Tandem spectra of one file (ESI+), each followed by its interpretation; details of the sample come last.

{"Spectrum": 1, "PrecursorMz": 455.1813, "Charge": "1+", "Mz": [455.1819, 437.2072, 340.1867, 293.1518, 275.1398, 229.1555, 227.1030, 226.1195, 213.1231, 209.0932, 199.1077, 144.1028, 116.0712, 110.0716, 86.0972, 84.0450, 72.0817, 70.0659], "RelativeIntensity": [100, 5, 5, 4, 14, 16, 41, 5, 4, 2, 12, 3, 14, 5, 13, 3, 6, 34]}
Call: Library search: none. Formula: undetermined. Low-mass fragments fit 144.1028 C7H14NO2+, 116.0712 C5H10NO2+, 110.0716 C5H8N3+, 86.0972 C5H12N+, 84.0450 C4H6NO+, 70.0659 C4H8N+. Possible markers: 86.0972 (leucine or isoleucine immonium), 70.0659 (proline immonium). Observed at 424 s.

{"Spectrum": 2, "PrecursorMz": 449.2396, "Charge": "1+", "Mz": [449.2354, 354.2018, 288.1234, 277.1554, 249.1603, 245.1132, 223.1087, 195.1133, 181.0490, 178.0869, 173.0926, 154.1230, 116.0712, 110.0719, 96.0452, 86.0972, 72.0816, 70.0659], "RelativeIntensity": [28, 3, 3, 18, 100, 11, 3, 9, 3, 8, 23, 6, 3, 3, 6, 12, 5, 25], "ion": ["", "", "", "C15H21N2O3+", "C14H21N2O2+", "", "", "C10H15N2O2+", "", "C10H12NO2+", "C7H13N2O3+", "C9H16NO+", "", "", "C5H6NO+", "C5H12N+", "C4H10N+", "C4H8N+"]}
Call: C22H33N4O6+; most likely C22H32N4O6 as [M+H]+. No structure assigned. Observed at 425 s.

{"Spectrum": 3, "PrecursorMz": 287.1750, "Charge": "1+", "Mz": [287.1772, 270.1146, 269.0963, 227.1551, 227.1034, 213.1237, 199.1079, 178.0867, 165.1027, 144.1024, 130.0869, 116.0712, 106.0738, 105.0705, 86.0972, 81.0342, 72.0816, 70.0659], "RelativeIntensity": [100, 4, 4, 3, 3, 2, 6, 3, 5, 3, 2, 8, 2, 94, 9, 3, 3, 6], "ion": ["C17H23N2O2+ (precursor)", "", "", "", "", "", "", "", "C9H13N2O+", "", "", "C5H10NO2+", "", "C8H9+", "C5H12N+", "", "", "C4H8N+"]}
Call: Tentative composition C17H23N2O2+. Observed at 422 s.

{"Spectrum": 4, "PrecursorMz": 359.2285, "Charge": "1+", "Mz": [341.1618, 263.1511, 262.1548, 218.0932, 217.1344, 213.1237, 197.1293, 182.0816, 178.1345, 157.1340, 144.1023, 128.0708, 120.0815, 116.0710, 110.0720, 86.0972, 72.0816, 70.0659], "RelativeIntensity": [15, 23, 11, 63, 16, 18, 9, 14, 12, 42, 14, 9, 11, 12, 10, 100, 28, 54], "ion": ["", "C13H19N4O2+ loss of C3H12O3", "", "", "C13H17N2O+", "C10H17N2O3+", "C10H17N2O2+", "C9H12NO3+", "C10H16N3+", "C8H17N2O+", "C7H14NO2+", "C6H10NO2+", "C8H10N+", "C5H10NO2+", "C5H8N3+", "C5H12N+", "C4H10N+", "C4H8N+"]}
Call: Tentative composition C16H31N4O5+. This scan alone may not settle the call. Observed at 424 s.
Ranked candidates for C16H30N4O5 [M+H]+: CC(C)CC(N)C(=O)NC(C)C(=O)NCC(=O)NC(C(=O)O)C(C)C (13%); not listed (87%)

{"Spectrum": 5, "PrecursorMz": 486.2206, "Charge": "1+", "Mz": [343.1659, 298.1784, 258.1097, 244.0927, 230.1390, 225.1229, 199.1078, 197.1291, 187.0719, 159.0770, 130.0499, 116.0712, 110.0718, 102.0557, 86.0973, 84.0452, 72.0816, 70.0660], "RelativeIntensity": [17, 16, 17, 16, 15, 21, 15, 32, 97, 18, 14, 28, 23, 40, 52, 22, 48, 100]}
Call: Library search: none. Formula: undetermined. Low-mass fragments fit 159.0770 C6H11N2O3+, 130.0499 C5H8NO3+, 116.0712 C5H10NO2+, 110.0718 C5H8N3+, 102.0557 C4H8NO2+, 86.0973 C5H12N+, 84.0452 C4H6NO+, 72.0816 C4H10N+, 70.0660 C4H8N+. Possible markers: 110.0718 (histidine immonium), 86.0973 (leucine or isoleucine immonium), 84.0452 (glutamate or glutamine fragment). Observed at 423 s.

{"Spectrum": 6, "PrecursorMz": 410.1904, "Charge": "1+", "Mz": [309.1816, 267.1347, 265.1552, 263.1758, 255.1456, 251.1395, 233.1287, 213.1238, 196.1334, 168.1388, 156.0772, 144.1025, 110.0719, 96.0451, 86.0972, 83.0500, 72.0816, 70.0659], "RelativeIntensity": [24, 9, 9, 89, 25, 52, 10, 18, 10, 58, 100, 14, 31, 49, 42, 9, 41, 19], "ion": ["C16H25N2O4+", "C13H19N2O4+", "C14H21N2O3+", "C15H23N2O2+", "C10H23O7+", "C13H19N2O3+", "C13H17N2O2+", "C10H17N2O3+", "C11H18NO2+", "C10H18NO+", "C6H10N3O2+", "C7H14NO2+", "C5H8N3+", "C5H6NO+", "C5H12N+", "C5H7O+", "C4H10N+", "C4H8N+"]}
Call: Tentative composition C17H29N3NaO7+. Another ion of the same compound would help confirm this. Observed at 424 s.

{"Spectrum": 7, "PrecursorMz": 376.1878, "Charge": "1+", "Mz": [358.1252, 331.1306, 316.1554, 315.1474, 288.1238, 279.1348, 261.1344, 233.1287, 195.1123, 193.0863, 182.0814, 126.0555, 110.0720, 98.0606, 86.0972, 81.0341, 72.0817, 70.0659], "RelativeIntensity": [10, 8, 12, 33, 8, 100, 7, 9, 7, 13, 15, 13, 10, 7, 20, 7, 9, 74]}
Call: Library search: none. Formula: undetermined. Low-mass fragments fit 126.0555 C6H8NO2+, 110.0720 C5H8N3+, 98.0606 C5H8NO+, 86.0972 C5H12N+, 81.0341 C5H5O+, 72.0817 C4H10N+, 70.0659 C4H8N+. Possible markers: 86.0972 (leucine or isoleucine immonium), 70.0659 (proline immonium). Observed at 423 s.

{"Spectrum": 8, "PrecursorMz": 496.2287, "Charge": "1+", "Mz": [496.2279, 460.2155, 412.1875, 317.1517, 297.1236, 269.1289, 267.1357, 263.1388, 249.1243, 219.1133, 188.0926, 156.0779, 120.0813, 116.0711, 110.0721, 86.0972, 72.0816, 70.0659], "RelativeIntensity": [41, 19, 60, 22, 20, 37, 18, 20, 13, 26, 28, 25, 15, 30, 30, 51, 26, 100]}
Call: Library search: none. Candidate ion formulas, none certain: C23H34N3O9+ 0.64. The first would be C23H33N3O9 as [M+H]+. Assuming C23H34N3O9+: fragments: 412.1875 C22H26N3O5+, 317.1517 C17H21N2O4+, 269.1289 C16H17N2O2+, 267.1357 C13H19N2O4+, 249.1243 C13H17N2O3+, 219.1133 C12H15N2O2+, 188.0926 C8H14NO4+, 156.0779 C6H10N3O2+, 120.0813 C8H10N+, 116.0711 C5H10NO2+, 110.0721 C5H8N3+, 86.0972 C5H12N+, 72.0816 C4H10N+, 70.0659 C4H8N+. Observed at 425 s.

{"Spectrum": 9, "PrecursorMz": 362.1227, "Charge": "1+", "Mz": [362.1245, 344.1563, 344.1064, 316.1596, 302.1032, 299.0928, 284.0933, 167.0582, 166.0503, 152.0710, 137.0600, 116.0713, 110.0718, 105.0705, 86.0972, 81.0345, 72.0816, 70.0658], "RelativeIntensity": [67, 21, 18, 13, 36, 16, 10, 22, 100, 10, 15, 16, 17, 18, 43, 11, 19, 48], "ion": ["C18H20NO7+ (precursor)", "", "", "", "C16H16NO5+ loss of C2H4O2", "C17H15O5+ loss of CH5NO2", "C16H14NO4+ loss of C2H6O3", "C8H9NO3+•", "C8H8NO3+", "C8H10NO2+", "C8H9O2+", "C5H10NO2+", "", "C8H9+", "C5H12N+", "C5H5O+", "C4H10N+", "C4H8N+"]}
Call: C18H20NO7+; most likely C18H19NO7 as [M+H]+. No structure assigned. Observed at 426 s.

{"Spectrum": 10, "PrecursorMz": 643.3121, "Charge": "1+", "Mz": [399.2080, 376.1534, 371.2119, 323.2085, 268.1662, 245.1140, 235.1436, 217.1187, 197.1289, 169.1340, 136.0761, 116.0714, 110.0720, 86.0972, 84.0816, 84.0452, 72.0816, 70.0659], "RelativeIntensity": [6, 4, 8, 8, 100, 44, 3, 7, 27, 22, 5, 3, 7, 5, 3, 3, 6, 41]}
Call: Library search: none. Formula: undetermined. Low-mass fragments fit 169.1340 C9H17N2O+, 110.0720 C5H8N3+, 86.0972 C5H12N+, 72.0816 C4H10N+, 70.0659 C4H8N+. Possible markers: 70.0659 (proline immonium). Observed at 421 s.

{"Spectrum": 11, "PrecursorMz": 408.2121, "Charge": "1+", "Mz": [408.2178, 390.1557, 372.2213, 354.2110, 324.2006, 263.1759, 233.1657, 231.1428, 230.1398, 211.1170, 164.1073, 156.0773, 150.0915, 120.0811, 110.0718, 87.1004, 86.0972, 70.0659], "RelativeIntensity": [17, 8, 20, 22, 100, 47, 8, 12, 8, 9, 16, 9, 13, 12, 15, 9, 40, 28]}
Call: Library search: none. Formula: undetermined. Low-mass fragments fit 164.1073 C10H14NO+, 156.0773 C6H10N3O2+, 120.0811 C8H10N+, 110.0718 C5H8N3+, 86.0972 C5H12N+, 70.0659 C4H8N+. Possible markers: 110.0718 (histidine immonium), 86.0972 (leucine or isoleucine immonium), 70.0659 (proline immonium). Observed at 424 s.

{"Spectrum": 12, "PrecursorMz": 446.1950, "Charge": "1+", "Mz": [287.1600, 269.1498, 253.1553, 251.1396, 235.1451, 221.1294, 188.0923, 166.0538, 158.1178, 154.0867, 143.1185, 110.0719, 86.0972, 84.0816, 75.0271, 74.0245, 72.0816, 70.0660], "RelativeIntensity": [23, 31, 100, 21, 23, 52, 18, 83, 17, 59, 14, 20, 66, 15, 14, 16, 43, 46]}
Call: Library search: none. Candidate ion formulas, none certain: C19H32N3O7S+ 0.38; C21H29N5O4P+ 0.08. Low-mass fragments fit 158.1178 C8H16NO2+, 154.0867 C8H12NO2+, 143.1185 C7H15N2O+, 110.0719 C5H8N3+, 86.0972 C5H12N+, 84.0816 C5H10N+, 74.0245 C2H4NO2+, 72.0816 C4H10N+, 70.0660 C4H8N+. Possible markers: 110.0719 (histidine immonium), 86.0972 (leucine or isoleucine immonium), 84.0816 (lysine or pipecolate immonium). Observed at 423 s.

{"Spectrum": 13, "PrecursorMz": 293.1131, "Charge": "1+", "Mz": [293.1173, 276.1352, 275.1042, 264.1352, 248.1397, 247.1084, 219.1136, 191.1184, 165.1028, 162.0917, 152.0709, 147.0921, 132.0813, 120.0813, 96.0451, 86.0972, 81.0342, 70.0659], "RelativeIntensity": [16, 100, 6, 9, 7, 49, 26, 10, 37, 9, 15, 47, 17, 13, 6, 10, 9, 8], "ion": ["C14H17N2O5+ (precursor)", "", "C14H15N2O4+ loss of H2O", "", "", "C13H15N2O3+ loss of CH2O2", "C12H15N2O2+ loss of C2H2O3", "C11H15N2O+", "C9H13N2O+", "C10H12NO+", "C8H10NO2+", "C9H11N2+", "C9H10N+", "C8H10N+", "C5H6NO+", "C5H12N+", "C5H5O+", "C4H8N+"]}
Call: Tentative composition C14H17N2O5+. Observed at 423 s.

{"Spectrum": 14, "PrecursorMz": 328.2229, "Charge": "1+", "Mz": [328.2255, 310.1252, 229.1552, 216.1427, 215.1396, 213.1605, 211.1448, 185.1655, 183.1498, 140.0710, 137.0797, 136.0762, 126.0553, 116.0711, 98.0607, 86.0972, 72.0816, 70.0659], "RelativeIntensity": [2, 1, 2, 2, 100, 2, 5, 10, 7, 1, 2, 3, 1, 13, 1, 19, 8, 30], "ion": ["C16H30N3O4+ (precursor)", "", "", "", "C10H19N2O3+", "", "C11H19N2O2+", "C10H21N2O+", "C10H19N2O+", "", "", "", "", "C5H10NO2+", "", "C5H12N+", "C4H10N+", "C4H8N+"]}
Call: Tentatively CCC(C)C(NC(=O)C1CCCN1C(=O)C(N)C(C)C)C(=O)O or a related isomer (C16H29N3O4, [M+H]+). Observed at 424 s.
Ranked candidates for C16H29N3O4 [M+H]+: Ile-Pro-Val, CCC(C)C(N)C(=O)N1CCCC1C(=O)NC(C(=O)O)C(C)C (28%); Leu-Pro-Val, CC(C)CC(N)C(=O)N1CCCC1C(=O)NC(C(=O)O)C(C)C (10%); CCC(C)C(NC(=O)C1CCCN1C(=O)C(N)C(C)C)C(=O)O (3%); not listed (59%)

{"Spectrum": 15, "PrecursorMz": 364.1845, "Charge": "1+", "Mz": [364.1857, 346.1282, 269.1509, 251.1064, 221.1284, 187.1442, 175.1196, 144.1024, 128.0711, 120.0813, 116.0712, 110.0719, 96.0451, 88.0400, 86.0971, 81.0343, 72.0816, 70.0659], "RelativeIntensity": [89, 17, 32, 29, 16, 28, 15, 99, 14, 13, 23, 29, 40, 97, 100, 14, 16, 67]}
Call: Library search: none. Formula: undetermined. Low-mass fragments fit 144.1024 C7H14NO2+, 128.0711 C6H10NO2+, 120.0813 C8H10N+, 116.0712 C5H10NO2+, 110.0719 C5H8N3+, 96.0451 C5H6NO+, 88.0400 C3H6NO2+, 86.0971 C5H12N+, 81.0343 C5H5O+, 72.0816 C4H10N+, 70.0659 C4H8N+. Possible markers: 110.0719 (histidine immonium), 86.0971 (leucine or isoleucine immonium), 70.0659 (proline immonium). Observed at 422 s.

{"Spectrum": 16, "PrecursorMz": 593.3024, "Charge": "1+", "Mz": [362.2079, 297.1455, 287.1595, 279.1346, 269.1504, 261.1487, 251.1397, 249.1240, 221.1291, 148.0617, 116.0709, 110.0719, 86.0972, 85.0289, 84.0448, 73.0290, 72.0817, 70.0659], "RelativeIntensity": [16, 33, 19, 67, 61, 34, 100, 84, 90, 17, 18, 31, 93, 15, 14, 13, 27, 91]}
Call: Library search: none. Formula: undetermined. Low-mass fragments fit 116.0709 C5H10NO2+, 110.0719 C5H8N3+, 86.0972 C5H12N+, 85.0289 C4H5O2+, 84.0448 C4H6NO+, 73.0290 C3H5O2+, 72.0817 C4H10N+, 70.0659 C4H8N+. Possible markers: 110.0719 (histidine immonium), 86.0972 (leucine or isoleucine immonium), 70.0659 (proline immonium). Observed at 423 s.

{"Spectrum": 17, "PrecursorMz": 288.1914, "Charge": "1+", "Mz": [270.1140, 246.1136, 243.1719, 228.1025, 189.1241, 178.0870, 148.0610, 143.1181, 132.1026, 130.0866, 129.1028, 106.0739, 105.0705, 86.0972, 84.0815, 81.0342, 72.0816, 70.0659], "RelativeIntensity": [4, 2, 3, 3, 2, 3, 2, 2, 2, 100, 2, 10, 12, 12, 7, 3, 11, 3], "ion": ["", "", "", "", "", "", "", "", "", "C6H12NO2+", "", "", "C8H9+", "C5H12N+", "C5H10N+", "", "C4H10N+", ""]}
Call: Tentative composition C13H26N3O4+. Observed at 423 s.

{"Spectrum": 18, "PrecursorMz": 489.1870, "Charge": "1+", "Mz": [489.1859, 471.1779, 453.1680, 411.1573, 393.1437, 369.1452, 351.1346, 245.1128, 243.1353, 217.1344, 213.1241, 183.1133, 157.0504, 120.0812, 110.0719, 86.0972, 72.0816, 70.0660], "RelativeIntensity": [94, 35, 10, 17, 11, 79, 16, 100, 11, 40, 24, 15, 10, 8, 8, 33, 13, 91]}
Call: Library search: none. Formula: undetermined. Precursor loses H2O to 471.1779. Low-mass fragments fit 157.0504 C7H9O4+, 120.0812 C8H10N+, 110.0719 C5H8N3+, 86.0972 C5H12N+, 72.0816 C4H10N+, 70.0660 C4H8N+. Possible markers: 86.0972 (leucine or isoleucine immonium), 70.0660 (proline immonium). Observed at 423 s.

{"Spectrum": 19, "PrecursorMz": 352.1383, "Charge": "1+", "Mz": [352.1397, 289.1195, 262.1082, 235.1447, 190.0869, 170.1186, 166.0868, 160.0974, 159.0770, 149.0602, 136.0762, 120.0812, 110.0610, 102.0557, 96.0453, 86.0971, 72.0815, 70.0660], "RelativeIntensity": [100, 6, 4, 7, 11, 3, 6, 4, 7, 9, 8, 8, 4, 9, 4, 8, 5, 12], "ion": ["C17H22NO7+ (precursor)", "", "C14H16NO4+ loss of C3H6O3", "", "C11H12NO2+", "C9H16NO2+", "C9H12NO2+", "C7H14NO3+", "", "C9H9O2+", "C8H10NO+", "C8H10N+", "C6H8NO+", "C4H8NO2+", "C5H6NO+", "C5H12N+", "C4H10N+", "C4H8N+"]}
Call: Tentative composition C17H22NO7+. This scan alone may not settle the call. Observed at 425 s.

{"Spectrum": 20, "PrecursorMz": 277.1182, "Charge": "1+", "Mz": [277.1201, 260.1288, 259.1102, 249.1245, 249.0951, 232.1356, 231.1139, 188.0713, 186.0921, 171.0642, 164.1077, 144.0661, 136.0760, 117.0704, 86.0971, 84.0814, 84.0451, 70.0659], "RelativeIntensity": [100, 37, 9, 14, 11, 19, 9, 10, 26, 17, 13, 11, 10, 9, 15, 10, 9, 19], "ion": ["C14H17N2O4+ (precursor)", "", "", "C13H17N2O3+ loss of CO", "", "", "C13H15N2O2+ loss of CH2O2", "C11H10NO2+ loss of C3H7NO2", "C12H12NO+ loss of C2H5NO3", "", "C10H14NO+", "C6H10NO3+", "C8H10NO+", "C9H9+", "C5H12N+", "C5H10N+", "C4H6NO+", "C4H8N+"]}
Call: C14H17N2O4+; most likely C14H16N2O4 as [M+H]+. No structure assigned. Observed at 422 s.

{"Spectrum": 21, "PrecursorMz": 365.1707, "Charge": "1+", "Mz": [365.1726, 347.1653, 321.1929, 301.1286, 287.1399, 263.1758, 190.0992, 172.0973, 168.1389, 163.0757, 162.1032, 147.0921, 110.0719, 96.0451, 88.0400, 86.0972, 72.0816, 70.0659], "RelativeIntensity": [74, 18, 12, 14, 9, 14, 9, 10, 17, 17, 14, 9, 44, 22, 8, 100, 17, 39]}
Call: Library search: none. Formula: undetermined. Low-mass fragments fit 172.0973 C8H14NO3+, 168.1389 C10H18NO+, 162.1032 C9H12N3+, 147.0921 C9H11N2+, 110.0719 C5H8N3+, 96.0451 C5H6NO+, 88.0400 C3H6NO2+, 86.0972 C5H12N+, 72.0816 C4H10N+, 70.0659 C4H8N+. Possible markers: 110.0719 (histidine immonium), 86.0972 (leucine or isoleucine immonium), 70.0659 (proline immonium). Observed at 422 s.

{"Spectrum": 22, "PrecursorMz": 177.1023, "Charge": "1+", "Mz": [177.1026, 159.0921, 149.1077, 149.0603, 148.0998, 147.0920, 146.0320, 145.0288, 135.0921, 132.0811, 120.0812, 117.0341, 81.0342], "RelativeIntensity": [100, 11, 25, 3, 2, 11, 1, 29, 2, 1, 1, 3, 10], "ion": ["C10H13N2O+ (precursor)", "C10H11N2+ loss of H2O", "C9H13N2+ loss of CO", "", "", "C9H11N2+ loss of CH2O", "", "", "C8H11N2+ loss of C2H2O", "", "", "C8H5O+ loss of C2H8N2", "C5H5O+ loss of C5H8N2"]}
Call: C10H13N2O+; most likely C10H12N2O as [M+H]+. No structure assigned. Observed at 422 s.

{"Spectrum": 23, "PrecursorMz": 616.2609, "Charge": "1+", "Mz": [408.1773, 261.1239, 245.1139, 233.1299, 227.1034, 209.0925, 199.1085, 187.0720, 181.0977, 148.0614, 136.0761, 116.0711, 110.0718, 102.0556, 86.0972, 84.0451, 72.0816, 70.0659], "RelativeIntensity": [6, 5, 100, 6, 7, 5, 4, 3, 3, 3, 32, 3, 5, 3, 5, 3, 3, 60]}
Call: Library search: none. Formula: undetermined. Low-mass fragments fit 136.0761 C8H10NO+, 86.0972 C5H12N+, 70.0659 C4H8N+. Possible markers: 136.0761 (tyrosine immonium), 70.0659 (proline immonium). Observed at 425 s.

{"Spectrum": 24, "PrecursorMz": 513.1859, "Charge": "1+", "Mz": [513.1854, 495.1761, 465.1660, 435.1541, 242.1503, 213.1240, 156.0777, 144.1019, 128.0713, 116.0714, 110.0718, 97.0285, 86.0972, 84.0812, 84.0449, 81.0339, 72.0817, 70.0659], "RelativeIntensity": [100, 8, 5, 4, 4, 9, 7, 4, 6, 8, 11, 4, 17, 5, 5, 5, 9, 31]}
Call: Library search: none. Formula: undetermined. Low-mass fragments fit 156.0777 C6H10N3O2+, 128.0713 C6H10NO2+, 116.0714 C5H10NO2+, 110.0718 C5H8N3+, 97.0285 C5H5O2+, 86.0972 C5H12N+, 84.0812 C5H10N+, 84.0449 C4H6NO+, 81.0339 C5H5O+, 70.0659 C4H8N+. Possible markers: 110.0718 (histidine immonium), 86.0972 (leucine or isoleucine immonium), 84.0812 (lysine or pipecolate immonium). Observed at 423 s.

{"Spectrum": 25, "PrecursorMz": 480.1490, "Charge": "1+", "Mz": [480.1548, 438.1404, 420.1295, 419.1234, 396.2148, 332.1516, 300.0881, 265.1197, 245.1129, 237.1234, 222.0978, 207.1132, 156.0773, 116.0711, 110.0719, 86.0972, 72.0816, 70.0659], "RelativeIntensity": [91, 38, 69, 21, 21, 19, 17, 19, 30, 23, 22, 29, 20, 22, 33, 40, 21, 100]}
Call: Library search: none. Candidate ion formulas, none certain: C21H23N5NaO7+ 0.10. Precursor loses C2H2O to 438.1404, C2H4O2 to 420.1295, C6H12O6 to 300.0881. Low-mass fragments fit 156.0773 C6H10N3O2+, 116.0711 C5H10NO2+, 110.0719 C5H8N3+, 86.0972 C5H12N+, 72.0816 C4H10N+, 70.0659 C4H8N+. Possible markers: 110.0719 (histidine immonium), 86.0972 (leucine or isoleucine immonium), 70.0659 (proline immonium). Observed at 424 s.

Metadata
Source given for the study: cereal vinegar sediment (food)
MS platform: Q Exactive HF-X
Material: cereal vinegar sediment
Method: positive mode, HSS T3, Q Exactive HF-X
Extract: 80% methanol
Data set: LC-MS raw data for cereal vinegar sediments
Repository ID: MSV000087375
